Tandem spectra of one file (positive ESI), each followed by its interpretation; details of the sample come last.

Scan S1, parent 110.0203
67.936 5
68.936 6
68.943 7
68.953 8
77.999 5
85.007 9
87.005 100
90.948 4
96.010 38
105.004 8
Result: Likely magnesium adduct ion: MgC2H4N3O+. RT = 1.6 min

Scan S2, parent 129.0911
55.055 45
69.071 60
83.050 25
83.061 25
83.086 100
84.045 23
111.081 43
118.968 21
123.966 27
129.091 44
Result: C7H13O2+; most likely C7H12O2 as [M+H]+. No structure assigned. RT = 1.6 min.
Chance of each structure for C7H12O2 [M+H]+: 5-propyloxolan-2-one, CCCC1CCC(=O)O1 (34%) | CC1CCC(=O)OC1C (14%) | alpha-Emgbl, CCC1(C)CCOC1=O (5%) | none of these (47%)
Peak assignments: m/z 55.055 C4H7+ (loss of C3H6O2) | m/z 69.071 C5H9+ (loss of C2H4O2) | m/z 83.050 C5H7O+ (loss of C2H6O) | m/z 83.086 C6H11+ (loss of CH2O2) | m/z 111.081 C7H11O+ (loss of H2O) | m/z 129.091 C7H13O2+ precursor

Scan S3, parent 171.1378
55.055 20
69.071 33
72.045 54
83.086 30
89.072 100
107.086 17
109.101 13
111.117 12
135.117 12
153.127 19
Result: C10H19O2+; most likely C10H18O2 as [M+H]+. No structure assigned. RT = 1.6 min.
Chance of each structure for C10H18O2 [M+H]+: 3-hexenyl butyrate, CCC=CCCOC(=O)CCC (24%) | delta-Decalactone, CCCCCC1CCCC(=O)O1 (10%) | Citronellic acid, CC(C)=CCCC(C)CC(=O)O (6%) | 3Z-Hexenyl isobutyrate, CCC=CCCOC(=O)C(C)C (4%) | none of these (56%)
Peak assignments: m/z 55.055 C4H7+ (loss of C6H12O2) | m/z 69.071 C5H9+ (loss of C5H10O2) | m/z 83.086 C6H11+ (loss of C4H8O2) | m/z 107.086 C8H11+ (loss of C2H8O2) | m/z 109.101 C8H13+ (loss of C2H6O2) | m/z 111.117 C8H15+ (loss of C2H4O2) | m/z 135.117 C10H15+ (loss of 2 H2O) | m/z 153.127 C10H17O+ (loss of H2O)

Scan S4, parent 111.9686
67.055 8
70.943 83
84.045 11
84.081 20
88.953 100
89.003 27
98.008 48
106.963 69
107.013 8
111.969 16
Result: Likely inorganic or metal-containing ion. RT = 1.7 min

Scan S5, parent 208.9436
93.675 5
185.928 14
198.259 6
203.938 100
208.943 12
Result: Likely inorganic or metal-containing ion. A better scan would help confirm this. RT = 1.8 min

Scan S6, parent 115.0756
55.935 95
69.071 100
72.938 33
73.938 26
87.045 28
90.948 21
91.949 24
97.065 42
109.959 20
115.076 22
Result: C6H11O2+; most likely C6H10O2 as [M+H]+. No structure assigned. RT = 2.0 min

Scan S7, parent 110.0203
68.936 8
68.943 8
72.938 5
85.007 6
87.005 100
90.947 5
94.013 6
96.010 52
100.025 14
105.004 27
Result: Likely magnesium adduct ion: MgC2H4N3O+. RT = 8.3 min

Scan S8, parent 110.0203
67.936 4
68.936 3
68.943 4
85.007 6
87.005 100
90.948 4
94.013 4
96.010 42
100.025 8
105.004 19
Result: Likely magnesium adduct ion: MgC2H4N3O+. RT = 10.9 min

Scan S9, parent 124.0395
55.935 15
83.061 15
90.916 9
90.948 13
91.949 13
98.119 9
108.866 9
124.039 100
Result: Ion formula probably C6H6NO2+. Possibly formed in the source. RT = 11.5 min

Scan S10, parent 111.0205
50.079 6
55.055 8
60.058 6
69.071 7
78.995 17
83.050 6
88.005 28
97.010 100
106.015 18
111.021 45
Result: Precursor loses CH4O to 78.995. Formula: undetermined. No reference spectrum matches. RT = 12.4 min

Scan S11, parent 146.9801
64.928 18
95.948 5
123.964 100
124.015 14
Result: Likely inorganic or metal-containing ion. RT = 16.1 min

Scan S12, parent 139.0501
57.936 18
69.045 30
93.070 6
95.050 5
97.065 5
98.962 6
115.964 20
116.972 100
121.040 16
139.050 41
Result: C6H7N2O2+; most likely C6H6N2O2 as [M+H]+. No structure assigned. Some main peaks are unassigned, so the spectrum may be mixed. RT = 16.7 min

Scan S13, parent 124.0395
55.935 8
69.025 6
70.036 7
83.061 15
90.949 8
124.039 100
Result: Ion formula probably C6H6NO2+. A better scan would help confirm this. RT = 16.8 min

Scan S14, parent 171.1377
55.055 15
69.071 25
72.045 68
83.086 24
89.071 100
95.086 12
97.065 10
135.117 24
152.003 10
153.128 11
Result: C10H19O2+; most likely C10H18O2 as [M+H]+. No structure assigned. RT = 17.1 min

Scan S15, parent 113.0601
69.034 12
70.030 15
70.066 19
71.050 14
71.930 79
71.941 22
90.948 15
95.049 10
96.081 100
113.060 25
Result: Precursor loses H2O to 95.049, C2H2O to 71.050. Formula: undetermined. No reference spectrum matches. RT = 18.3 min

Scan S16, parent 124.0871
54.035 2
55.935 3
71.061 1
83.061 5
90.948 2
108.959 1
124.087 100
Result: Ion formula probably C6H10N3+. RT = 19.5 min.
Peak assignments: m/z 54.035 C3H4N+ (loss of C3H6N2) | m/z 71.061 C3H7N2+ (loss of C3H3N) | m/z 83.061 C4H7N2+ (loss of C2H3N) | m/z 124.087 C6H10N3+ precursor

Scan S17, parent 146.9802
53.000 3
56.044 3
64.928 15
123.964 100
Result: Likely inorganic or metal-containing ion. RT = 23.8 min

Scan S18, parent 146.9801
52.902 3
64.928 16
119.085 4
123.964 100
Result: Likely inorganic or metal-containing ion. RT = 24.7 min

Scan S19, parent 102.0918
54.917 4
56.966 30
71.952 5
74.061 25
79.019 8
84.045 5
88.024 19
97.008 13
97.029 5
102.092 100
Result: Precursor loses C2H4 to 74.061. Formula: undetermined. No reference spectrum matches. RT = 25.1 min

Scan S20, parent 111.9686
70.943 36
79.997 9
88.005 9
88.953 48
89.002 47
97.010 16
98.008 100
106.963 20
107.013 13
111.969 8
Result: Likely inorganic or metal-containing ion. A better scan would help confirm this. RT = 28.5 min

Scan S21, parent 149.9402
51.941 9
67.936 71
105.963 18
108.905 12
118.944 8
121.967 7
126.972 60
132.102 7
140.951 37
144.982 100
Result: Likely inorganic or metal-containing ion. RT = 28.7 min

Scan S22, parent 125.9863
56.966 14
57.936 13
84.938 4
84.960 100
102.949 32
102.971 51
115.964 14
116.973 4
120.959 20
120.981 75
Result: Likely inorganic or metal-containing ion. RT = 30.7 min

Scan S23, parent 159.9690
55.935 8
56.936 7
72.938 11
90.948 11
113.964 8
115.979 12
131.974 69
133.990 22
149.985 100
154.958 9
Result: Likely inorganic or metal-containing ion. RT = 36.2 min

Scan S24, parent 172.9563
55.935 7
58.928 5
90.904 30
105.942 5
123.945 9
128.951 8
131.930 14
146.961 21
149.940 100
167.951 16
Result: Likely inorganic or metal-containing ion. RT = 36.8 min

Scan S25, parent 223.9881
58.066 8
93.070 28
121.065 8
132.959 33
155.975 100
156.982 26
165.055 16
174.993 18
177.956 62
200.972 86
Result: Likely inorganic or metal-containing ion. RT = 37.5 min

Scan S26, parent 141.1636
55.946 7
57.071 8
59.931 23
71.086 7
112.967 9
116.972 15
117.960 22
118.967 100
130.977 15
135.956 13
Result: The ion is C10H21+. Some main peaks are unassigned, so the spectrum may be mixed. RT = 41.8 min

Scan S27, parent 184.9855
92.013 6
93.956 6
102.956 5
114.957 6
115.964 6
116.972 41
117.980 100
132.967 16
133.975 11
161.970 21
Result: Likely inorganic or metal-containing ion. RT = 42.3 min

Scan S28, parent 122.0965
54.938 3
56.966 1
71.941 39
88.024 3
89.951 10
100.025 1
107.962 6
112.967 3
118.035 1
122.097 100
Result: Likely inorganic or metal-containing ion. RT = 42.4 min

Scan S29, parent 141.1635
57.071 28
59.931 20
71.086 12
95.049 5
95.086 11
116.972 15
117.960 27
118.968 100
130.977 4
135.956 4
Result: The ion is C10H21+. Some main peaks are unassigned, so the spectrum may be mixed. RT = 43.7 min

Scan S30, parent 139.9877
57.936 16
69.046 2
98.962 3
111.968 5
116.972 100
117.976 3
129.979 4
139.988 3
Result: Likely inorganic or metal-containing ion. RT = 45.8 min

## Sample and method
Mass spectrometer: Q Exactive
Run details: run type: blank; method: iterative inclusion list acquisition
Title: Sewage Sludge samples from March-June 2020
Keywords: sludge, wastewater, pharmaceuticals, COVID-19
